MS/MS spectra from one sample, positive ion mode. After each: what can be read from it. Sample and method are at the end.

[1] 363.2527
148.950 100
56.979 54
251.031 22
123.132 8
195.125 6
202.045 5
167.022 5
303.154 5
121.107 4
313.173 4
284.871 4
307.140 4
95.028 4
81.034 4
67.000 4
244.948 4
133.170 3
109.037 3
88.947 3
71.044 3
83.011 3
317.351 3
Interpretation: Ion formula probably C22H35O4+. Some main peaks are unassigned, so the spectrum may be mixed. tR 31.0 min.

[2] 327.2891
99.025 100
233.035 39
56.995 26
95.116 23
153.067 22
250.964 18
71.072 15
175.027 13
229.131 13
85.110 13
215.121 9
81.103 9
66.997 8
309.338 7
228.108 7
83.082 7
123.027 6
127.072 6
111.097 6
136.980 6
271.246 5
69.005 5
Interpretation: Ion formula probably C20H39O3+. This spectrum alone may not be enough to confirm it. tR 31.0 min.

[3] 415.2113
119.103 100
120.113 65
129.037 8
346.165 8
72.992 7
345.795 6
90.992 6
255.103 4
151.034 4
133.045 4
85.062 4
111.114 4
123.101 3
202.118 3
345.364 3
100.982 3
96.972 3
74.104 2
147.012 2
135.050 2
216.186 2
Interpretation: No confident match or formula. tR 30.7 min.

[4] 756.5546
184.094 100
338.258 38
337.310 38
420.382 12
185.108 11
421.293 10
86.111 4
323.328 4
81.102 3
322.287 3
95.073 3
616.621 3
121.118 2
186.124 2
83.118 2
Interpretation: The ion is C42H79NO8P+. This scan alone may not settle the call. tR 30.7 min.

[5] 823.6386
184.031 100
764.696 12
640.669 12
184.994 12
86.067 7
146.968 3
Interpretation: A weak lead: PC O-40:5, C48H88NO7P, [M+H]+. What was isolated is the M+1 isotope of that ion. Confidence 0.61. tR 30.9 min.

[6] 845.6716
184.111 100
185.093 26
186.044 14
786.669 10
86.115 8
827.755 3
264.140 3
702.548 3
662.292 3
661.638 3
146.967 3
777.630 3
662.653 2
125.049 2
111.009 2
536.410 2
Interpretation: Ion formula probably C47H94N2O8P+. Another ion of the same compound would help confirm this. Confidence 0.58. tR 31.0 min.
Assigned peaks: 184.111 = C13H14N+; 185.093 = C6H18O4P+; 186.044 = C8H11O3P+•; 786.669 = C46H93NO6P+ (CHNO2 lost)

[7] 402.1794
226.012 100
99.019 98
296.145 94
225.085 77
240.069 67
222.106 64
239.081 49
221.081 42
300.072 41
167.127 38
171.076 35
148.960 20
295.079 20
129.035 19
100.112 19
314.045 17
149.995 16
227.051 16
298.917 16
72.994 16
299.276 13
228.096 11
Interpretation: Not annotated. tR 30.8 min.

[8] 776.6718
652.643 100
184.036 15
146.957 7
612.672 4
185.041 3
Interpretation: Ion formula probably C44H92N2O6P+. What was isolated is the M+1 isotope of that ion. tR 30.6 min.

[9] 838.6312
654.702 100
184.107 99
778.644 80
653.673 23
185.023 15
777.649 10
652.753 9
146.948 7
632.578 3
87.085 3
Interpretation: Ion formula probably C46H90NNaO8P+. Another ion of the same compound would help confirm this. Confidence 0.82. tR 30.9 min.
Assigned peaks: 146.948 = C3O5P+

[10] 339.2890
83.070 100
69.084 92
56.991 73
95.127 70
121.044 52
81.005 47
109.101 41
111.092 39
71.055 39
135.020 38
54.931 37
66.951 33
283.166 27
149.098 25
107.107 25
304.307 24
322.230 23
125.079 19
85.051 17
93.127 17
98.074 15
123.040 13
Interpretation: No annotation. tR 31.0 min.

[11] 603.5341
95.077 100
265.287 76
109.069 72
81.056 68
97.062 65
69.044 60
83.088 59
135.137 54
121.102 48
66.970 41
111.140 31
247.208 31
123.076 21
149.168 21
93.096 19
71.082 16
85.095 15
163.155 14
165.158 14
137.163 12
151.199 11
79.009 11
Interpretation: Ion formula probably C39H71O4+. tR 30.6 min.

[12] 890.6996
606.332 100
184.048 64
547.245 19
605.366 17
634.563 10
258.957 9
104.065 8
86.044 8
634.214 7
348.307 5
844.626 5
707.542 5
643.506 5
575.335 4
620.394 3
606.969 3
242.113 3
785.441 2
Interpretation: Ion formula probably C53H97NO7P+. Some main peaks are unassigned, so the spectrum may be mixed. tR 30.7 min.

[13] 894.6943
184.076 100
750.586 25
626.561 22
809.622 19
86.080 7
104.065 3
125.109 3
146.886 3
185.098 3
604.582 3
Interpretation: Likely the lipid PC 44:4 (C52H96NO8P, [M+H]+). Confidence 0.74. tR 31.0 min.
Assigned peaks: 184.076 = C12H10NO+; 626.561 = C38H77NO3P+

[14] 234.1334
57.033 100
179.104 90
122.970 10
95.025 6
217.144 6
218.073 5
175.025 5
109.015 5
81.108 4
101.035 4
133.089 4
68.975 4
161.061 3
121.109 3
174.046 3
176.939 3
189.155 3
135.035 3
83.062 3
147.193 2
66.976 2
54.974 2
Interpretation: Ion formula probably C10H20NO5+. Confidence 0.80. tR 30.8 min.
Assigned peaks: 57.033 = C3H5O+

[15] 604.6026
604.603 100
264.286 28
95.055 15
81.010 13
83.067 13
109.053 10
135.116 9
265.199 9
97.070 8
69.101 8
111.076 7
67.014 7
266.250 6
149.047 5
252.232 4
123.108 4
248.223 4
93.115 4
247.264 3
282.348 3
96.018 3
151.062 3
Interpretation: Unknown. tR 30.6 min.

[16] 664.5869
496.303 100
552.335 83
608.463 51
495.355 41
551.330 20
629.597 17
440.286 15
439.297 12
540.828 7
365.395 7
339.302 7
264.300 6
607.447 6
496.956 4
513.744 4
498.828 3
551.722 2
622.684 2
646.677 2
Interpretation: Ion formula probably C41H78NO5+. This scan alone may not settle the call. Some main peaks are unassigned, so the spectrum may be mixed. tR 30.6 min.

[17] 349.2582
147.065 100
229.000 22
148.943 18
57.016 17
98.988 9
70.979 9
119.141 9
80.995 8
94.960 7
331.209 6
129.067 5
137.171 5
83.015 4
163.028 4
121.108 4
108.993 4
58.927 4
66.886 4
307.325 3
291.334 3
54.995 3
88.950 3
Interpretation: Ion formula probably C18H37O6+. Confidence 0.57. tR 30.7 min.
Assigned peaks: 147.065 = C6H11O4+

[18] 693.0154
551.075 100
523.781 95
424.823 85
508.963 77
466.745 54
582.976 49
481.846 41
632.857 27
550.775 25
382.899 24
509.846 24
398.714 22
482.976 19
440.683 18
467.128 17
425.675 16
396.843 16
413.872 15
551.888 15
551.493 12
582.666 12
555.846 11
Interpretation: Reads as inorganic or metal-containing ion. Confidence 0.65. tR 30.7 min.

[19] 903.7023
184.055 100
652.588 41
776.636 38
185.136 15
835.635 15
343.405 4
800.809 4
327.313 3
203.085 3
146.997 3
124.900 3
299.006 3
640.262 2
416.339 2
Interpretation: Ion formula probably C54H97NO7P+. What was isolated is the M+1 isotope of that ion. tR 30.8 min.

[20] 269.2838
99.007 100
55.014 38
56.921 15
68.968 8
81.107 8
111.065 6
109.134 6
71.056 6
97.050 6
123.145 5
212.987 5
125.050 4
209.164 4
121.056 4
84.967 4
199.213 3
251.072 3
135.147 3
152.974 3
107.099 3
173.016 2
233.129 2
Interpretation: Not annotated. tR 31.0 min.

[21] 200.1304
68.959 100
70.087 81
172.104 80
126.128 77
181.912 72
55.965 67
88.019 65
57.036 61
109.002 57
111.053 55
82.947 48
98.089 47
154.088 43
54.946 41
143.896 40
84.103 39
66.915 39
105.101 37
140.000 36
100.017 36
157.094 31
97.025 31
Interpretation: Losses from the precursor: C2H6O to 154.088. tR 30.7 min.

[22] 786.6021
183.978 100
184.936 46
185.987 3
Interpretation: Ion formula probably C44H85NO8P+. Confidence 0.62. tR 30.9 min.

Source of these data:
Organism or sample type: Homo sapiens
Acquired on: Orbitrap Eclipse
Method: MS/MS in quadrupole linear ion trap
Material: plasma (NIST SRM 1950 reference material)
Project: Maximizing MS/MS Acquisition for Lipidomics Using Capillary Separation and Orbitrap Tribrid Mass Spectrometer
